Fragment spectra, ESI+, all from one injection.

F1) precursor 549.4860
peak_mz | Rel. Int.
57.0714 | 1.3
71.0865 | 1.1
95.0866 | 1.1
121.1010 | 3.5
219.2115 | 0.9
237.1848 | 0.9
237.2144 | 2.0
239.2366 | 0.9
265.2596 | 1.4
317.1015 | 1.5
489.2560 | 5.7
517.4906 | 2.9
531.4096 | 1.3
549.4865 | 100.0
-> Small ions: 121.1010 C9H13+, 71.0865 C5H11+. Observed at 520 s.

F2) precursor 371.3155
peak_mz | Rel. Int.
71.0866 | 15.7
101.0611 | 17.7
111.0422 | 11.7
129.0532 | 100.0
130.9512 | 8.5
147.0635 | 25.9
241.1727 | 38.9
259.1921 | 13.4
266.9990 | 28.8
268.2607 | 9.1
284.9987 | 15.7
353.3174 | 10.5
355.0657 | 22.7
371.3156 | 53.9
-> Composition C22H43O4+; not identified further. Observed at 526 s.

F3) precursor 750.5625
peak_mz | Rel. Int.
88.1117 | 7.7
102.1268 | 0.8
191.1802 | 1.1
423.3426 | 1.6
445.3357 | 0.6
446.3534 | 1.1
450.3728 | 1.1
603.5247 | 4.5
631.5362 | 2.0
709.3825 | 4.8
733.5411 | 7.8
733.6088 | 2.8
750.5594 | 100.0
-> Small ions: 102.1268 C6H16N+, 88.1117 C5H14N+. Observed at 547 s.

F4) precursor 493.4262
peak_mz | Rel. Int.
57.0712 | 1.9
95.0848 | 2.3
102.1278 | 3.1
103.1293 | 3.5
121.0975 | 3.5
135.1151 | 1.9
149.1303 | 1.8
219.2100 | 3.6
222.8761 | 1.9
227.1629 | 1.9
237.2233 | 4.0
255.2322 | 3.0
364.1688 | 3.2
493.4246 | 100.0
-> Tentative composition C31H57O4+. Observed at 566 s.

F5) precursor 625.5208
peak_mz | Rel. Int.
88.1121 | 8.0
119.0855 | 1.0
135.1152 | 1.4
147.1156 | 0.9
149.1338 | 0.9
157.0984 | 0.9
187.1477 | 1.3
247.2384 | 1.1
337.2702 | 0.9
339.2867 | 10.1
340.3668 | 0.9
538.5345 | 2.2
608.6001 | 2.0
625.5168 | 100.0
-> Small ions: 119.0855 C9H11+, 88.1121 C5H14N+. Observed at 567 s.

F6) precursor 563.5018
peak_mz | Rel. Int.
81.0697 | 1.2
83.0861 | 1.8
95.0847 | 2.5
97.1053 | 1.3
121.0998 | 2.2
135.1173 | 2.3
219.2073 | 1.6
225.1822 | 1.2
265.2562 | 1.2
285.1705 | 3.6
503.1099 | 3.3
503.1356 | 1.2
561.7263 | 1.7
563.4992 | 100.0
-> Tentative composition C36H67O4+. Observed at 572 s.

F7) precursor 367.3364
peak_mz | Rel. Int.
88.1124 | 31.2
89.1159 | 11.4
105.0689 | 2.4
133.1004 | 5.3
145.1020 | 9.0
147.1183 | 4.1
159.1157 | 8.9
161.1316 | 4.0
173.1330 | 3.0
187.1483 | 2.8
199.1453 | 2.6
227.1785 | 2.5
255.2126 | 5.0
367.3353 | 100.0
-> Tentative composition C27H43+. May be an in-source fragment. Observed at 585 s.

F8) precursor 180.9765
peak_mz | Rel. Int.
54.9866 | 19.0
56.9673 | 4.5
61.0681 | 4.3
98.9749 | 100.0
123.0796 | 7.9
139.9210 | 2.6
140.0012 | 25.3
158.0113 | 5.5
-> Reads as inorganic or metal-containing ion. Observed at 592 s.

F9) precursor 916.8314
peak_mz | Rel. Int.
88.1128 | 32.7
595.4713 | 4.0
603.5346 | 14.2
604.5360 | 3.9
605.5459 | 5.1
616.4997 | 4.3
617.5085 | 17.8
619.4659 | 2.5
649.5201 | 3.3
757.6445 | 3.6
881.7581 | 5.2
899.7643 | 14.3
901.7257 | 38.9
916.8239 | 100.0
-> Composition C58H110NO6+; not identified further. This scan alone may not settle the call. Observed at 614 s.
Peaks: 603.5346 = C39H71O4+; 605.5459 = C39H73O4+; 617.5085 = C39H69O5+; 916.8239 = precursor

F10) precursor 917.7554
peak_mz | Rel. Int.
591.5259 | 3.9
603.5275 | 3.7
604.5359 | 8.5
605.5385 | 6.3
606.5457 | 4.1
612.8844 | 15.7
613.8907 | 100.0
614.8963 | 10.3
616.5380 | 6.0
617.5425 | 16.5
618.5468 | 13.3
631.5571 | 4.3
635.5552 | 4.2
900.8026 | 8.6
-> Composition C58H102NaO6+; not identified further. Another ion of the same compound would help confirm this. Observed at 630 s.

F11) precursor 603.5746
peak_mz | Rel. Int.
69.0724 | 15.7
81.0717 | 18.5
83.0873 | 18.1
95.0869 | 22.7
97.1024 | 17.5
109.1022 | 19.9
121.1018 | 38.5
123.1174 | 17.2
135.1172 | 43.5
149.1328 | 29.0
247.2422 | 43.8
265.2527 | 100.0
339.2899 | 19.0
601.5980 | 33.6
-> Small ions: 149.1328 C11H17+, 135.1172 C10H15+, 123.1174 C9H15+, 121.1018 C9H13+. Candidate ion formulas, none certain: C40H75O3+ 0.37. Observed at 636 s.

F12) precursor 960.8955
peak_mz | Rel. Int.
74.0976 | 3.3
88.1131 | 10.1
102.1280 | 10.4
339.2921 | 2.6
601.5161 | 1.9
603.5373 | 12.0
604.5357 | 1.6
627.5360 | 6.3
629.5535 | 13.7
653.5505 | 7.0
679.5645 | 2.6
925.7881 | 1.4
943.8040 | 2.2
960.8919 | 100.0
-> Tentative composition C61H118NO6+. This scan alone may not settle the call. Observed at 638 s.
Peaks: 339.2921 = C24H37N+•; 603.5373 = C39H71O4+; 960.8919 = precursor

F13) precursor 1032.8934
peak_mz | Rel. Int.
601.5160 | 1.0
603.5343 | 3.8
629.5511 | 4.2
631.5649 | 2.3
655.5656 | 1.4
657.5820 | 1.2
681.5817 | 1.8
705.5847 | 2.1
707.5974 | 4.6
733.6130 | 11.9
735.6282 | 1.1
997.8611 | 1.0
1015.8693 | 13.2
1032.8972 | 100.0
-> Tentative composition C67H116NO6+. What was isolated is the M+2 isotope of that ion. Observed at 650 s.

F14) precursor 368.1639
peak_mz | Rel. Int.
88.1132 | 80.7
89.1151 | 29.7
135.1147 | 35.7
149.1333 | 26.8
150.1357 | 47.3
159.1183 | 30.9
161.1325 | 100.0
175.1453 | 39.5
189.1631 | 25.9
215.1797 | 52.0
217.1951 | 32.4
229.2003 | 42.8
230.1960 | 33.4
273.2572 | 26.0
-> Small ions: 161.1325 C12H17+, 149.1333 C11H17+. Observed at 658 s.

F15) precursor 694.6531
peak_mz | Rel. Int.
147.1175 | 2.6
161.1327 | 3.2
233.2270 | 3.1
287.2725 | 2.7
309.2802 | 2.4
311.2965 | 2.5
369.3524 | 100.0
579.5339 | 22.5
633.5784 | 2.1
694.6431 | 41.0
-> Tentative composition C47H84NO2+. Class: Steroids and steroid derivatives. Observed at 662 s.
Peaks: 369.3524 = C27H45+; 579.5339 = C40H69NO+•; 694.6431 = precursor

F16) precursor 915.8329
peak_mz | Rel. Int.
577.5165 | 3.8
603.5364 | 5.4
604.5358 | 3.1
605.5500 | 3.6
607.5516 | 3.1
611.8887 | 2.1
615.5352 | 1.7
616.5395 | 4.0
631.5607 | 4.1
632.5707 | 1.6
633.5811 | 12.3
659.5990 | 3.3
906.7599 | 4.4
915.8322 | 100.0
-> C59H111O6+; most likely C59H110O6 as [M+H]+. No structure assigned. Class: Glycerolipids. Observed at 665 s.
Peaks: 577.5165 = C37H69O4+; 603.5364 = C39H71O4+; 605.5500 = C39H73O4+; 615.5352 = C40H71O4+; 616.5395 = C40H72O4+•; 631.5607 = C41H75O4+; 632.5707 = C41H76O4+•; 633.5811 = C41H77O4+; 659.5990 = C43H79O4+; 915.8322 = precursor

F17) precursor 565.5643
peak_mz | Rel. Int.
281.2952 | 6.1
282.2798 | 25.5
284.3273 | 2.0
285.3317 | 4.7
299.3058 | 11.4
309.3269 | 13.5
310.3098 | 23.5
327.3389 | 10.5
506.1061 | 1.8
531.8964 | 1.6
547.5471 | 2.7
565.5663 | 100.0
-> Tentatively N-[2-(hexadecanoylamino)ethyl]octadecanamide, CCCCCCCCCCCCCCCCCC(=O)NCCNC(=O)CCCCCCCCCCCCCCC or a related isomer (C36H72N2O2, [M+H]+). Observed at 680 s.
Ranked candidates for C36H72N2O2 [M+H]+: 42% N-[2-(hexadecanoylamino)ethyl]octadecanamide, CCCCCCCCCCCCCCCCCC(=O)NCCNC(=O)CCCCCCCCCCCCCCC; 58% none of these
Peaks: 281.2952 = C18H37N2+; 282.2798 = C18H36NO+; 299.3058 = C18H39N2O+; 309.3269 = C20H41N2+; 310.3098 = C20H40NO+; 565.5663 = precursor

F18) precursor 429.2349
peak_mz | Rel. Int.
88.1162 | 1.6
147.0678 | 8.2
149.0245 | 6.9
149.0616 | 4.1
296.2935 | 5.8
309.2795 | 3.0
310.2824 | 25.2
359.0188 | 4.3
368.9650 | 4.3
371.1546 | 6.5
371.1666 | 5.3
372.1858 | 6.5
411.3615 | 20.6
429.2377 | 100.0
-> Reads as siloxane background ion. This scan alone may not settle the call. Observed at 682 s.

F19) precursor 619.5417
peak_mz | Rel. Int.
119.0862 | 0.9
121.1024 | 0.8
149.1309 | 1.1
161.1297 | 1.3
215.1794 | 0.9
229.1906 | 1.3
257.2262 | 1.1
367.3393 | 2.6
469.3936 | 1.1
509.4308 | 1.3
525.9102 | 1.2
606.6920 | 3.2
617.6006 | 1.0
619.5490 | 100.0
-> Small ions: 119.0862 C9H11+. Observed at 682 s.

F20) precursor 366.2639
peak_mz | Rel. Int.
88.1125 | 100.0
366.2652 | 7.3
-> Tentative composition C21H36NO4+. Observed at 697 s.
Peaks: 88.1125 = C5H14N+; 366.2652 = precursor

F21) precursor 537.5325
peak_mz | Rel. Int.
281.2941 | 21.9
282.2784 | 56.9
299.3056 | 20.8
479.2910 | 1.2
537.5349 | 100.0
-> Tentatively N-[2-(hexadecanoylamino)ethyl]hexadecanamide, CCCCCCCCCCCCCCCC(=O)NCCNC(=O)CCCCCCCCCCCCCCC or a related isomer (C34H68N2O2, [M+H]+). Class: Fatty Acyls. Observed at 709 s.
Ranked candidates for C34H68N2O2 [M+H]+: 42% N-[2-(hexadecanoylamino)ethyl]hexadecanamide, CCCCCCCCCCCCCCCC(=O)NCCNC(=O)CCCCCCCCCCCCCCC; 4% 2-hexyl-N-[2-(2-hexyldecanoylamino)ethyl]decanamide, CCCCCCCCC(CCCCCC)C(=O)NCCNC(=O)C(CCCCCC)CCCCCCCC; 54% none of these
Peaks: 281.2941 = C18H37N2+; 282.2784 = C18H36NO+; 299.3056 = C18H39N2O+; 537.5349 = precursor

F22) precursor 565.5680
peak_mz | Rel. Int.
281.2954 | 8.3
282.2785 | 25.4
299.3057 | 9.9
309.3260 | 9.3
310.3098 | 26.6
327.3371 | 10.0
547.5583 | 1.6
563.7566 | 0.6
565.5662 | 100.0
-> Tentatively N-[2-(hexadecanoylamino)ethyl]octadecanamide, CCCCCCCCCCCCCCCCCC(=O)NCCNC(=O)CCCCCCCCCCCCCCC or a related isomer (C36H72N2O2, [M+H]+). Class: Fatty Acyls. Observed at 718 s.
Ranked candidates for C36H72N2O2 [M+H]+: 43% N-[2-(hexadecanoylamino)ethyl]octadecanamide, CCCCCCCCCCCCCCCCCC(=O)NCCNC(=O)CCCCCCCCCCCCCCC; 57% none of these
Peaks: 281.2954 = C18H37N2+; 282.2785 = C18H36NO+; 299.3057 = C18H39N2O+; 309.3260 = C20H41N2+; 310.3098 = C20H40NO+; 327.3371 = C20H43N2O+; 547.5583 = C36H71N2O+ (loss of H2O); 565.5662 = precursor

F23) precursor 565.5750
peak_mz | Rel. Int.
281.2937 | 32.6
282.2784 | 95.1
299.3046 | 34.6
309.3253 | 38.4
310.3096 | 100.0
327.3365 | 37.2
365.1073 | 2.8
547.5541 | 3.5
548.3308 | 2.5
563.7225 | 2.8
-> Candidate ion formulas, none certain: C35H73N4O+ 0.23. Observed at 743 s.

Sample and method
Sample origin: Homo sapiens
Time: 24 h
Strain: Huh7 Lok cell line
Medium: delipidated serum DMEM
Dose: 200 uM
Treatment: oleic acid
Method: QTOF positive mode
Material: cells
Genotype: PPP1R3B overexpression
Data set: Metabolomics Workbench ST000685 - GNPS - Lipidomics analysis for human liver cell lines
